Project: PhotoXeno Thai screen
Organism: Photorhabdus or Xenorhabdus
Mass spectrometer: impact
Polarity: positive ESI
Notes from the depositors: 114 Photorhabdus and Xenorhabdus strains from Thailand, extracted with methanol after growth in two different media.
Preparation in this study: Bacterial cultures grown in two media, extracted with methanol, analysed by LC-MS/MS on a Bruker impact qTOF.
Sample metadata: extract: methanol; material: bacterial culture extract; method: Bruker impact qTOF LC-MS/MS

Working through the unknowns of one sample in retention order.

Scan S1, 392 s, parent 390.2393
- 98.095 <0.04> C6H12N+
- 105.069 <0.10> C8H9+
- 115.052 <0.03>
- 116.070 <0.02>
- 119.072 <0.04>
- 120.079 <0.32>
- 121.083 <0.03>
- 129.068 <0.02>
- 130.066 <0.03>
- 131.071 <0.05> C6H11O3+
- 132.080 <0.64> C9H10N+
- 133.083 <0.06>
- 143.084 <0.05> C11H11+
- 146.096 <0.03>
- 159.104 <0.03>
- 160.075 <0.02>
- 172.114 <0.02>
- 188.143 <1.00> C13H18N+
- 189.147 <0.13>
- 217.169 <0.03>
- 229.154 <0.02>
- 231.150 <0.10> C14H19N2O+
- 245.164 <0.18> C15H21N2O+
- 246.167 <0.04>
- 273.159 <0.12> C16H21N2O2+
- 277.154 <0.55>
- 278.157 <0.09>
- 316.177 <0.03>
- 390.238 <0.09> precursor
Annotation: Ion formula probably C21H32N3O4+.

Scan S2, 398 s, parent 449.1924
- 116.069 <1.00> C5H10NO2+
- 117.073 <0.34>
- 126.101 <0.25>
- 129.103 <0.25> C6H13N2O+
- 130.065 <0.34> C9H8N+
- 130.086 <0.20> C6H12NO2+
- 131.047 <0.31> C9H7O+
- 133.061 <0.23> C4H9N2O3+
- 134.028 <0.23>
- 136.076 <0.33> C8H10NO+
- 140.072 <0.22>
- 140.142 <0.20> C9H18N+
- 148.059 <0.24> C5H10NO4+
- 152.070 <0.24> C8H10NO2+
- 175.123 <0.20> C11H15N2+
- 177.106 <0.27>
- 183.112 <0.20> C9H15N2O2+
- 196.091 <0.28>
- 197.126 <0.26> C10H17N2O2+
- 215.111 <0.25>
- 216.106 <0.24>
- 227.103 <0.24>
- 229.155 <0.45>
- 244.099 <0.21> C7H18NO8+
- 258.109 <0.21>
- 272.074 <0.23> C11H14NO7+
- 288.201 <0.22>
- 294.115 <0.28> C11H20NO8+
- 341.162 <0.20>
- 345.140 <0.22> C18H21N2O5+
- 354.112 <0.23>
- 357.163 <0.20> C16H25N2O7+ loss of C6H4O
- 390.154 <0.34> C20H24NO7+ loss of C2H5NO
- 398.188 <0.20>
- 410.186 <0.22>
- 446.238 <0.21>
Annotation: Ion formula probably C22H29N2O8+. This scan alone may not settle the call.
Ranked candidates for C22H28N2O8 [M+H]+: 0.24 CC(=O)NC1CC(=O)OC1C(O)C(=O)NC(CC(C)C)C1Cc2cccc(O)c2C(=O)O1; 0.76 other

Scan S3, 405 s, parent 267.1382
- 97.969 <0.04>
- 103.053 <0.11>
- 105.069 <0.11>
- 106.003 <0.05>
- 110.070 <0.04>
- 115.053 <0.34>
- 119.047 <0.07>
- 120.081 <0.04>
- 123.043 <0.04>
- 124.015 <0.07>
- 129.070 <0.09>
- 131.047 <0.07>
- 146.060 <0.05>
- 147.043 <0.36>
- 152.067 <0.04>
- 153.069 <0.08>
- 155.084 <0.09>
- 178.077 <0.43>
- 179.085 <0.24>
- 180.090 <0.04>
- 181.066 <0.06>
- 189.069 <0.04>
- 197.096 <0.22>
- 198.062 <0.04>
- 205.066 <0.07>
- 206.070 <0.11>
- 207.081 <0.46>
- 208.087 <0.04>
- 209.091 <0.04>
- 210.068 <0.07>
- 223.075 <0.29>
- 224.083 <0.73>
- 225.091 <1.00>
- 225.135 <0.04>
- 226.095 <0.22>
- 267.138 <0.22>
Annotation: Reads as calcium adduct ion (CaC15H24Na+).

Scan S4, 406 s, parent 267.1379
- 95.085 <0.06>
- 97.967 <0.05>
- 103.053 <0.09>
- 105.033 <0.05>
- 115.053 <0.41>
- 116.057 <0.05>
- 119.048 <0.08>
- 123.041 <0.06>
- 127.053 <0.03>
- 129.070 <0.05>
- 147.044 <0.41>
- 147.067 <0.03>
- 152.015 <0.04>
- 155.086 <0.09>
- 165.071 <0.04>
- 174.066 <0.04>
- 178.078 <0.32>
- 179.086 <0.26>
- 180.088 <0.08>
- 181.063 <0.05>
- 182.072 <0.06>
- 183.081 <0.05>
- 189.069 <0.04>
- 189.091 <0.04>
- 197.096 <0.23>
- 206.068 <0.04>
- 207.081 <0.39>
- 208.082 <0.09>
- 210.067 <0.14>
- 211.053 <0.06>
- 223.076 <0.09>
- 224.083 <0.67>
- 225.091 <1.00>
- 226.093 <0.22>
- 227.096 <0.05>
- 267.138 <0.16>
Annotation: Reads as calcium adduct ion (CaC15H24Na+).

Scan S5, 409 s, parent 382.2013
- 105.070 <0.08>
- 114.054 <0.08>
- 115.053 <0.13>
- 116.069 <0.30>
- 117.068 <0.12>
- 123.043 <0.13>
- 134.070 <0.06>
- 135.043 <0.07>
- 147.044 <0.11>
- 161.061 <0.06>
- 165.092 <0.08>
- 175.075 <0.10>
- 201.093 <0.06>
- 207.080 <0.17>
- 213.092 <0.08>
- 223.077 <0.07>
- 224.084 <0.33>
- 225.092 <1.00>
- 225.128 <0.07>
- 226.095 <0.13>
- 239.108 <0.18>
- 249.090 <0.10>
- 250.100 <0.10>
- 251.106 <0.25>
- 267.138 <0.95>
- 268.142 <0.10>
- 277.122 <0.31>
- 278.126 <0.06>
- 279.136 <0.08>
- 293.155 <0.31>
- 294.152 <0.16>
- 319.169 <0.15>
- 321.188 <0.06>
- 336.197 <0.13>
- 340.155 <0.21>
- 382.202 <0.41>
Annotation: Ranked ion formulas (unconfirmed): C20H32NO4S+, score 0.57; C23H28NO4+, score 0.42. The first would be C20H31NO4S as [M+H]+. Under C20H32NO4S+: fragments: 340.155 C17H26NO4S+, 336.197 C19H30NO2S+, 321.188 C19H29O2S+, 319.169 C19H27O2S+, 294.152 C16H24NO2S+, 293.155 C17H25O2S+, 279.136 C16H23O2S+, 277.122 C16H21O2S+, 251.106 C14H19O2S+, 249.090 C14H17O2S+, 239.108 C13H19O2S+, 225.128 C13H21OS+, 225.092 C12H17O2S+, 223.077 C12H15O2S+, 213.092 C11H17O2S+, 207.080 C15H11O+, 201.093 C10H17O2S+, 175.075 C11H11O2+, 161.061 C7H13O2S+, 147.044 C9H7O2+, 135.043 C8H7O2+, 123.043 C7H7O2+, 117.068 C9H9+, 116.069 C5H10NO2+, 115.053 C9H7+, 114.054 C5H8NO2+, 105.070 C8H9+. Precursor loses C3H6 to 340.155, CH2O2 to 336.197.

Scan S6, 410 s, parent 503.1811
- 105.032 <1.00> C7H5O+
- 106.036 <0.09>
- 116.069 <0.04>
- 131.049 <0.02>
- 193.061 <0.03>
- 229.153 <0.02>
- 306.113 <0.05>
- 308.126 <0.03>
- 322.106 <0.02>
- 327.113 <0.03>
- 335.140 <0.18>
- 336.143 <0.04>
- 338.081 <0.02>
- 411.152 <0.03>
- 412.154 <0.06> C26H22NO4+ loss of C2H5NO3
- 413.157 <0.02>
- 422.139 <0.06> C27H20NO4+ loss of CH7NO3
- 423.171 <0.04>
- 424.155 <0.07> C27H22NO4+ loss of CH5NO3
- 425.159 <0.02>
- 426.131 <0.02>
- 430.159 <0.03>
- 439.166 <0.18> C27H23N2O4+ loss of CH2O2 + H2O
- 440.166 <0.05>
- 441.178 <0.07> C27H25N2O4+ loss of CH2O3
- 443.123 <0.02>
- 450.135 <0.02>
- 457.175 <0.03>
- 467.161 <0.02>
- 468.147 <0.08> C28H22NO6+ loss of H2O + NH3
- 469.147 <0.04>
- 485.171 <0.36> C28H25N2O6+ loss of H2O
- 486.170 <0.07>
- 503.180 <0.03> precursor
Annotation: Likely formula C28H26N2O7 ([M+H]+, ion C28H27N2O7+).

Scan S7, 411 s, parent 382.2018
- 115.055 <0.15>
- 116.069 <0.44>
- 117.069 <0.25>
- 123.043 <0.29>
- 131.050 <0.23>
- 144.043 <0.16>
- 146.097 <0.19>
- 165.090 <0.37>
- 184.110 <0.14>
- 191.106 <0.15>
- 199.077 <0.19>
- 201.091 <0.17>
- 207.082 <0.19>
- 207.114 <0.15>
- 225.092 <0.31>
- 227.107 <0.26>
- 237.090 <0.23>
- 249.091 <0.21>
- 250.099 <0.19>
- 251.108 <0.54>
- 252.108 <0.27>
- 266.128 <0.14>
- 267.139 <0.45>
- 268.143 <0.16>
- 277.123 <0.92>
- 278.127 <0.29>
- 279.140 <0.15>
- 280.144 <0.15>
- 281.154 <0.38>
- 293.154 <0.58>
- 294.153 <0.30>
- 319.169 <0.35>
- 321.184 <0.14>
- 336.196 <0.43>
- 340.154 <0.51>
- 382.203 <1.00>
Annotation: Ranked ion formulas (unconfirmed): C20H32NO4S+, score 0.74; C23H28NO4+, score 0.25. The first would be C20H31NO4S as [M+H]+. Under C20H32NO4S+: peaks explained: 340.154 C17H26NO4S+, 336.196 C19H30NO2S+, 321.184 C19H29O2S+, 319.169 C19H27O2S+, 294.153 C16H24NO2S+, 293.154 C17H25O2S+, 279.140 C16H23O2S+, 277.123 C16H21O2S+, 251.108 C14H19O2S+, 249.091 C14H17O2S+, 237.090 C13H17O2S+, 227.107 C12H19O2S+, 225.092 C12H17O2S+, 207.114 C16H15+, 207.082 C12H15OS+, 201.091 C13H13O2+, 199.077 C10H15O2S+, 191.106 C12H15O2+, 184.110 C13H14N+, 165.090 C10H13O2+, 146.097 C10H12N+, 144.043 C9H6NO+, 123.043 C7H7O2+, 117.069 C9H9+, 116.069 C5H10NO2+, 115.055 C9H7+. Precursor loses C3H6 to 340.154, CH2O2 to 336.196.

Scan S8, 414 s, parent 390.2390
- 98.095 <0.04>
- 103.053 <0.04>
- 105.069 <0.12> C8H9+
- 115.053 <0.02>
- 117.069 <0.05> C9H9+
- 119.072 <0.04>
- 120.080 <0.81>
- 121.084 <0.05>
- 129.070 <0.03>
- 130.049 <0.03>
- 130.064 <0.05> C9H8N+
- 131.072 <0.03>
- 132.080 <0.63> C9H10N+
- 133.084 <0.08>
- 143.086 <0.04> C11H11+
- 149.023 <0.06> C8H5O3+
- 159.104 <0.04>
- 188.143 <1.00> C13H18N+
- 189.147 <0.16>
- 217.169 <0.02>
- 231.150 <0.15> C14H19N2O+
- 232.152 <0.04>
- 233.165 <0.10> C14H21N2O+
- 245.166 <0.19> C15H21N2O+
- 246.168 <0.02>
- 273.160 <0.09> C16H21N2O2+
- 274.164 <0.02>
- 277.154 <0.55>
- 278.158 <0.08>
- 390.239 <0.06> precursor
Annotation: Ion formula probably C21H32N3O4+.

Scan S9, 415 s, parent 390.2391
- 98.095 <0.05> C6H12N+
- 105.069 <0.10> C8H9+
- 117.069 <0.04>
- 118.065 <0.03>
- 118.085 <0.03>
- 119.072 <0.03>
- 120.080 <0.48>
- 121.083 <0.04>
- 129.070 <0.02>
- 130.064 <0.06> C9H8N+
- 131.071 <0.04>
- 132.080 <0.60> C9H10N+
- 133.084 <0.05>
- 143.085 <0.03>
- 159.104 <0.03>
- 188.144 <1.00> C13H18N+
- 189.147 <0.19>
- 217.170 <0.02>
- 231.149 <0.14> C14H19N2O+
- 233.165 <0.05> C14H21N2O+
- 245.165 <0.21> C15H21N2O+
- 246.169 <0.04>
- 273.160 <0.11> C16H21N2O2+
- 274.163 <0.02>
- 277.155 <0.58>
- 278.158 <0.10>
- 390.239 <0.07> precursor
Annotation: Ion formula probably C21H32N3O4+.

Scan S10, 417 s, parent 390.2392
- 98.095 <0.04> C6H12N+
- 105.069 <0.07> C8H9+
- 117.068 <0.03>
- 119.071 <0.03>
- 120.080 <0.25>
- 121.082 <0.03>
- 130.065 <0.03>
- 131.072 <0.04>
- 132.080 <0.47> C9H10N+
- 133.084 <0.06>
- 140.069 <0.02>
- 143.085 <0.03>
- 188.144 <1.00> C13H18N+
- 189.146 <0.10>
- 217.169 <0.02>
- 231.150 <0.13> C14H19N2O+
- 245.164 <0.20> C15H21N2O+
- 246.169 <0.04>
- 273.160 <0.12> C16H21N2O2+
- 274.163 <0.03>
- 277.155 <0.59>
- 278.158 <0.08>
- 390.241 <0.09> precursor
Annotation: Ion formula probably C21H32N3O4+.

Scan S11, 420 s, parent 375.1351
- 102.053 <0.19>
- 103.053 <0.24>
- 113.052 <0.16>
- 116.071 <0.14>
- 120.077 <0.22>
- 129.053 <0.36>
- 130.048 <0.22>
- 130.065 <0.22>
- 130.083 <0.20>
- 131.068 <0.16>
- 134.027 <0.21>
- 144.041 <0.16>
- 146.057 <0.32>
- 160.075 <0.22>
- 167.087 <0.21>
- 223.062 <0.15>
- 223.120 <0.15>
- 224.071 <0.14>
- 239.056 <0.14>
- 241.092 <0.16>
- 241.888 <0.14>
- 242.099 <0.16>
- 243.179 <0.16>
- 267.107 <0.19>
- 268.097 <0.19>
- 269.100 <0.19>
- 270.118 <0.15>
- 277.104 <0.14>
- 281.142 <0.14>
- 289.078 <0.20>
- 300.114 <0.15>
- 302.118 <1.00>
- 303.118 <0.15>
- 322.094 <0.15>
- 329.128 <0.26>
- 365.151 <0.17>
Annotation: Ranked ion formulas (unconfirmed): C19H23N2O4S+, score 0.75. The first would be C19H22N2O4S as [M+H]+. Under C19H23N2O4S+: main product ions: 329.128 C18H21N2O2S+, 302.118 C17H20NO2S+, 289.078 C18H13N2S+, 269.100 C17H17OS+, 242.099 C15H16NS+, 167.087 C10H15S+, 160.075 C10H10NO+, 134.027 C4H8NO2S+, 131.068 C6H11O3+, 130.065 C9H8N+, 130.048 C5H8NO3+, 129.053 C6H9O3+, 116.071 C5H10NO2+, 103.053 C8H7+, 102.053 C4H8NO2+. Precursor loses CH2O2 to 329.128.

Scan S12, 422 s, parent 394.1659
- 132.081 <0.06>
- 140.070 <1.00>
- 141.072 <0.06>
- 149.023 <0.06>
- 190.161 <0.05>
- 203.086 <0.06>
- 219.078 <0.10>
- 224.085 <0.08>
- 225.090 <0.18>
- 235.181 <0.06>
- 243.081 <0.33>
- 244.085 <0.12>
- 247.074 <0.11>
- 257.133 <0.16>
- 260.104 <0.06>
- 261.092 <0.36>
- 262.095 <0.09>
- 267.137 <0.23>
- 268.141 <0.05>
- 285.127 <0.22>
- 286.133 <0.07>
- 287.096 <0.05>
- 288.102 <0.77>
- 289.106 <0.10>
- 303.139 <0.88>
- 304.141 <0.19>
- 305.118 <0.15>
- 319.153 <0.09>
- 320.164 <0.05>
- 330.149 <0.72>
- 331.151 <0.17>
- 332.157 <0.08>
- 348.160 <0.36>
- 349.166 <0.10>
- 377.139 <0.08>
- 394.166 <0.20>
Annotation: Ranked ion formulas (unconfirmed): C20H28NO5S+, score 0.61; C23H24NO5+, score 0.12. The first would be C20H27NO5S as [M+H]+. Under C20H28NO5S+: main product ions: 377.139 C20H25O5S+, 348.160 C19H26NO3S+, 330.149 C19H24NO2S+, 320.164 C18H26NO2S+, 305.118 C17H21O3S+, 303.139 C18H23O2S+, 288.102 C16H18NO2S+, 285.127 C18H21OS+, 260.104 C18H14NO+, 257.133 C17H21S+, 247.074 C17H11O2+, 225.090 C15H13O2+, 149.023 C8H5O3+, 140.070 C7H10NO2+, 132.081 C9H10N+. Precursor loses CH2O2 to 348.160, CH2O2 + H2O to 330.149.

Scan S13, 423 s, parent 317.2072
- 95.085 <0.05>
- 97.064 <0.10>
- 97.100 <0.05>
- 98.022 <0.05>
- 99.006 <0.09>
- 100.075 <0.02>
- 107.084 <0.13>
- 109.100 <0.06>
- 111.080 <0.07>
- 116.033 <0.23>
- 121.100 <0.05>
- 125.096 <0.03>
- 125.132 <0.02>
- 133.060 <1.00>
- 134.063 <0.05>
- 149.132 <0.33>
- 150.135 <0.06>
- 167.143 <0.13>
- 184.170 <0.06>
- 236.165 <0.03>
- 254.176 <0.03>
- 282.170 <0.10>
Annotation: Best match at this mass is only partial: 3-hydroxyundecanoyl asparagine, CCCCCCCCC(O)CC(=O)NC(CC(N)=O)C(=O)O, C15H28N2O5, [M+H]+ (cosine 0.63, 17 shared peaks). Ranked ion formulas (unconfirmed): C15H29N2O5+, score 0.56. The first would be C15H28N2O5 as [M+H]+. Under C15H29N2O5+: peaks explained: 282.170 C15H24NO4+, 184.170 C11H22NO+, 167.143 C11H19O+, 149.132 C11H17+, 133.060 C4H9N2O3+, 121.100 C9H13+, 116.033 C4H6NO3+, 111.080 C7H11O+, 109.100 C8H13+, 107.084 C8H11+, 99.006 C4H3O3+, 98.022 C4H4NO2+, 97.100 C7H13+, 97.064 C6H9O+, 95.085 C7H11+.

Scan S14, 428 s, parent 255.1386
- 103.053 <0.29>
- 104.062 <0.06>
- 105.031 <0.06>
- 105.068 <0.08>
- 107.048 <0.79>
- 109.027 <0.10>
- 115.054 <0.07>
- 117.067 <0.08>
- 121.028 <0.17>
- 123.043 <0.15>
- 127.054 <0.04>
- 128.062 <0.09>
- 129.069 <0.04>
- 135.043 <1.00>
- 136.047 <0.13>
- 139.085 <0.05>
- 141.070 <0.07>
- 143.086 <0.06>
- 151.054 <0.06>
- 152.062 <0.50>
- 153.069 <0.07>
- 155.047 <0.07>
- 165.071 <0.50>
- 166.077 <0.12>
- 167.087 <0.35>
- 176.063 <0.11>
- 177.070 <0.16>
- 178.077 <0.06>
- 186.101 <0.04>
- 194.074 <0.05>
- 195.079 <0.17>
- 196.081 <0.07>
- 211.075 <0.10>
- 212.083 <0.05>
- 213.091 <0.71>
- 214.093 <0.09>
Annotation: Reads as calcium adduct ion (CaC14H24Na+).

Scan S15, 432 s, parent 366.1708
- 115.054 <0.07> C9H7+
- 167.087 <0.08>
- 187.038 <0.09> C11H7O3+
- 191.084 <0.06> C15H11+
- 203.084 <0.05> C16H11+
- 209.096 <0.10> C15H13O+
- 213.092 <0.04>
- 219.080 <0.07> C16H11O+
- 220.089 <0.08>
- 221.096 <0.07> C16H13O+
- 224.084 <0.07>
- 225.091 <0.08> C15H13O2+
- 236.085 <0.13>
- 237.091 <0.39> C16H13O2+
- 238.095 <0.06>
- 242.082 <0.09> C14H12NO3+
- 247.075 <0.07> C17H11O2+
- 251.107 <0.05> C17H15O2+
- 257.103 <0.06>
- 264.077 <0.07>
- 265.086 <0.42> C17H13O3+
- 278.114 <0.05> C18H16NO2+ loss of C4H8O2
- 279.103 <0.05>
- 279.138 <0.18> C19H19O2+ loss of C3H5NO2
- 281.151 <0.05> C19H21O2+ loss of C3H3NO2
- 292.108 <0.10>
- 306.115 <0.04>
- 307.132 <0.59> C20H19O3+ loss of C2H5NO
- 308.137 <0.11>
- 309.140 <0.04>
- 320.164 <0.14> C21H22NO2+ loss of CH2O2
- 321.167 <0.06>
- 337.142 <0.05> C21H21O4+ loss of CH3N
- 348.160 <0.15> C22H22NO3+ loss of H2O
- 352.190 <0.04>
- 366.170 <1.00> precursor
Annotation: Ion formula probably C22H24NO4+.

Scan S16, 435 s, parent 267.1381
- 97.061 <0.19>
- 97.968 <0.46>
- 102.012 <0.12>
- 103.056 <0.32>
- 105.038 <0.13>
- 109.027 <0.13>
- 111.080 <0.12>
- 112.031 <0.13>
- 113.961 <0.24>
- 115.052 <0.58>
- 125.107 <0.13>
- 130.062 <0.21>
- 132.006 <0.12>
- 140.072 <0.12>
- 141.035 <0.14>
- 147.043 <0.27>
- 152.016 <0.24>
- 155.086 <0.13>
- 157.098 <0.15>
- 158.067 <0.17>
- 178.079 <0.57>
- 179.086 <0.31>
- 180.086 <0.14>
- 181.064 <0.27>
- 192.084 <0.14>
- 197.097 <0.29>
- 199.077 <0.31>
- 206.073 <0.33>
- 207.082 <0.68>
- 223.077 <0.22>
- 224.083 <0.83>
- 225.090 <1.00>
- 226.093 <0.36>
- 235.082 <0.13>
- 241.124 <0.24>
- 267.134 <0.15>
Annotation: Reads as calcium adduct ion (CaC15H24Na+).
